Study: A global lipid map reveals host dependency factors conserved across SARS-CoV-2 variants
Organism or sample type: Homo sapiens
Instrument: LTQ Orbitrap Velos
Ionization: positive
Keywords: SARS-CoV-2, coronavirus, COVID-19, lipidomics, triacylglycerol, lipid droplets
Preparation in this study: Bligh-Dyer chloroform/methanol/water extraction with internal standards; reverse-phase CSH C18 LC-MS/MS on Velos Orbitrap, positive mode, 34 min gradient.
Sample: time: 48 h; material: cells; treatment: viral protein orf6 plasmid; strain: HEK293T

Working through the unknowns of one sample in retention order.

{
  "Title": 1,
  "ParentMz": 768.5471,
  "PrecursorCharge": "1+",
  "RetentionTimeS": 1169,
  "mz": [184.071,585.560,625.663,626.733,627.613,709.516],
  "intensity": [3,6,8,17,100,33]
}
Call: Tentative composition C43H77NO8P+. The selected precursor is its M+2 isotope peak.

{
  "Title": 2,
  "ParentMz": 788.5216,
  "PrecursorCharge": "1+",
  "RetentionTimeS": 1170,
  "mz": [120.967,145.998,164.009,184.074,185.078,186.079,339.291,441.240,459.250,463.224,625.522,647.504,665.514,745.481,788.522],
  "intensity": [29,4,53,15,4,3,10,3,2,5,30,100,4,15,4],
  "annotation": ["","","C2H8NNaO4P+","","","","C21H39O3+","","","","C41H69O4+ loss of C2H7NNaO4P","","","C41H71NaO8P+ loss of C2H5N","C43H76NNaO8P+ (precursor)"]
}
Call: Tentative composition C43H76NNaO8P+. Likely class: Glycerophospholipids. Estimated probability 0.84.

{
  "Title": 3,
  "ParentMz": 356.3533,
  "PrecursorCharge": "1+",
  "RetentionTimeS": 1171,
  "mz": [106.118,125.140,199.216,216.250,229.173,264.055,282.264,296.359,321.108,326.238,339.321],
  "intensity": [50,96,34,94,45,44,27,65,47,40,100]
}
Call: Tentative composition C22H46NO2+. Some main peaks are unassigned, so the spectrum may be mixed.

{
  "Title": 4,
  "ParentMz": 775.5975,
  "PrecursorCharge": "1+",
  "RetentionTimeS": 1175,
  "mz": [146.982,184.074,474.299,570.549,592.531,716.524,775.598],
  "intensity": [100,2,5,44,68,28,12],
  "annotation": ["","","C24H45NO6P+","","C37H70NO4+ loss of C5H14NO4P","C39H75NO8P+ loss of C3H9N","C42H84N2O8P+ (precursor)"]
}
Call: The ion is C42H84N2O8P+. Likely class: Glycerophospholipids. This scan alone may not settle the call. Estimated probability 0.90.

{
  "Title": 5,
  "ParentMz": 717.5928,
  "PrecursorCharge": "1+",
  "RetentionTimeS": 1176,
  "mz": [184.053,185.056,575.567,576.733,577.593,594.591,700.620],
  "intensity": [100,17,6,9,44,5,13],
  "annotation": ["","","","","C39H77O2+ loss of CH5N2O4P","",""]
}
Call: Tentatively the lipid PE-Cer 38:1;O2 (C40H81N2O6P, [M+H]+). Estimated probability 0.63.

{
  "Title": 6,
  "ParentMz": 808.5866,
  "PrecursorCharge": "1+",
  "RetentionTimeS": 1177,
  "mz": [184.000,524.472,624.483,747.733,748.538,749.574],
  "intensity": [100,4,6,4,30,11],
  "annotation": ["C3H7NO6P+","","","","","C44H80NO6P+•"]
}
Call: Likely the lipid PC 38:5 (C46H82NO8P, [M+H]+). Estimated probability 0.74.

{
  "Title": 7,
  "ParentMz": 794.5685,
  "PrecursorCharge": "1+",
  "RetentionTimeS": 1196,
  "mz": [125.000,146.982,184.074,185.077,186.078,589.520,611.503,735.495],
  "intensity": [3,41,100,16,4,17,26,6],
  "annotation": ["","C2H5NaO4P+","","","","","","C40H73NaO8P+ loss of C3H9N"]
}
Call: Tentative composition C43H82NNaO8P+. Likely class: Glycerophospholipids. Estimated probability 0.67.

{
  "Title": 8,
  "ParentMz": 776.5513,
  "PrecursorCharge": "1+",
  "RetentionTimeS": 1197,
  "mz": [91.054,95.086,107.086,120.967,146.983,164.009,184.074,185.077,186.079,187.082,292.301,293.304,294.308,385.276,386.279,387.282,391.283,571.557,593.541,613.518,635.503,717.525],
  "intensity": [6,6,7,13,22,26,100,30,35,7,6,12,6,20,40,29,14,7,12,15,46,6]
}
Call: By mass alone: 107.086 C8H11+, 95.086 C7H11+, 91.054 C7H7+.

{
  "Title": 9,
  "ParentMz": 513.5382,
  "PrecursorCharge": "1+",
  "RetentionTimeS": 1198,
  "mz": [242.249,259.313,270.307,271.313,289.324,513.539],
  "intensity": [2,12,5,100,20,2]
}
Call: Likely inorganic or metal-containing ion. This scan alone may not settle the call. Estimated probability 0.78.

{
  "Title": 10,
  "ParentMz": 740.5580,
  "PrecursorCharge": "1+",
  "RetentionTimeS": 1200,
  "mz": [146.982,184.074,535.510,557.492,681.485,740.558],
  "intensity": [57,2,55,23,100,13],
  "annotation": ["C2H5NaO4P+","","C35H67O3+","C35H66NaO3+ loss of C5H14NO4P","C37H71NaO7P+ loss of C3H9N","C40H80NNaO7P+ (precursor)"]
}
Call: Tentatively the lipid PC O-32:1 (C40H80NO7P, [M+Na]+). Estimated probability 0.55.

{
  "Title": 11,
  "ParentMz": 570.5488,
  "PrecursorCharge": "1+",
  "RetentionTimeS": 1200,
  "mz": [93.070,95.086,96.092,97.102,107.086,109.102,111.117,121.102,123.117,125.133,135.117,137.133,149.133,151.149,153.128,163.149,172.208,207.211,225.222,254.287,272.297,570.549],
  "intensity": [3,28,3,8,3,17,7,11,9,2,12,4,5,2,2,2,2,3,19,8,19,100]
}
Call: By mass alone: 163.149 C12H19+, 153.128 C10H17O+, 151.149 C11H19+, 149.133 C11H17+, 137.133 C10H17+, 135.117 C10H15+, 125.133 C9H17+, 123.117 C9H15+, 121.102 C9H13+, 111.117 C8H15+, 109.102 C8H13+, 107.086 C8H11+, 97.102 C7H13+, 95.086 C7H11+, 93.070 C7H9+.

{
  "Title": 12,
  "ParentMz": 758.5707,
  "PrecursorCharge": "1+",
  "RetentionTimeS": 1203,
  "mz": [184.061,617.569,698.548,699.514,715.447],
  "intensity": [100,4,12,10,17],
  "annotation": ["C8H10NO4+","","C40H77NO6P+ loss of C2H4O2","",""]
}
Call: Tentatively the lipid PC 34:2 (C42H80NO8P, [M+H]+). This scan alone may not settle the call. Estimated probability 0.60.

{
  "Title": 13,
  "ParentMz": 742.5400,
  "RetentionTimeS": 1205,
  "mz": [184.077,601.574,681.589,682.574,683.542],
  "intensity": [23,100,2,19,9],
  "annotation": ["","","","","C40H76O6P+ loss of CHNO2"]
}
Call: Ion C41H77NO8P+, likely [M+H]+ of C41H76NO8P; structure open. Estimated probability 0.74.

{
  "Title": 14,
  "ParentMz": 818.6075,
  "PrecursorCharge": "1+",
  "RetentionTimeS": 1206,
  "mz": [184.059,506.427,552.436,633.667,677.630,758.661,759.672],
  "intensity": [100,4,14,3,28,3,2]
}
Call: Tentative composition C48H85NO7P+. This scan alone may not settle the call.

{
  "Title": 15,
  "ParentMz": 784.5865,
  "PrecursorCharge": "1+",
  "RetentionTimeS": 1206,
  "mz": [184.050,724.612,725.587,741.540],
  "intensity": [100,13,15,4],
  "annotation": ["","","C43H82O6P+ loss of CHNO2",""]
}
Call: Tentative composition C44H83NO8P+. Estimated probability 0.85.

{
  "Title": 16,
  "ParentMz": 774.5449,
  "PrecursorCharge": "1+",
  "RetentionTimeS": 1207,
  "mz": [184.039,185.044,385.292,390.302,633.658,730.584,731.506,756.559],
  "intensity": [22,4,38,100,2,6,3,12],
  "annotation": ["C11H6NO2+","","C29H37+","C24H40NO3+","","","",""]
}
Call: Tentatively the lipid PE 40:6 (C45H78NO8P, [M+H-H2O]+). This scan alone may not settle the call. Estimated probability 0.54.

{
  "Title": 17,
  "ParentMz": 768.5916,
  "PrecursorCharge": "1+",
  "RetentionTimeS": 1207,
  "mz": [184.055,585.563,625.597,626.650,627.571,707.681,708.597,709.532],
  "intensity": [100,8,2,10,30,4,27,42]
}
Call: Tentative composition C44H83NO7P+. Some main peaks are unassigned, so the spectrum may be mixed.

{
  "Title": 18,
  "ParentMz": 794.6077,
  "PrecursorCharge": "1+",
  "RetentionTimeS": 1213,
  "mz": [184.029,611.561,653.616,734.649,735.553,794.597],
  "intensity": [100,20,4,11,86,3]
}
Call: Tentatively the lipid PC 38:3 (C46H86NO8P, [M+H-H2O]+).

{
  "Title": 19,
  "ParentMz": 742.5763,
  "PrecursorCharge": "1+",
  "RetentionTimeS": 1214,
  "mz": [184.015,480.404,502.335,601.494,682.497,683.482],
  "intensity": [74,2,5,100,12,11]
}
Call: Tentative composition C42H81NO7P+. This scan alone may not settle the call.

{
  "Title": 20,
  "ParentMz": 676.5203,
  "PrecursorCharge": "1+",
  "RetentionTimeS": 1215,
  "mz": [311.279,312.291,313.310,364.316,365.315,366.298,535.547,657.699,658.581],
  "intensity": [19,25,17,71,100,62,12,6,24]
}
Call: Tentative composition C37H73NO7P+. The selected precursor is its M+2 isotope peak.

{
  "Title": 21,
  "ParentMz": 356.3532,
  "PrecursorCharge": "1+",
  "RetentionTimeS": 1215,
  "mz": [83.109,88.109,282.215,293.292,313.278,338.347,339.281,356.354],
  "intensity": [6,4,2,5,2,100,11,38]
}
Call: Tentative composition C22H46NO2+.

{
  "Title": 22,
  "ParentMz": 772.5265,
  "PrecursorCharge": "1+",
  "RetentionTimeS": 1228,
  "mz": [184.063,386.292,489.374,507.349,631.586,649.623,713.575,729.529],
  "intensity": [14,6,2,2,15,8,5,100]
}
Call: Tentative composition C43H76NNaO7P+. This scan alone may not settle the call. Some main peaks are unassigned, so the spectrum may be mixed.
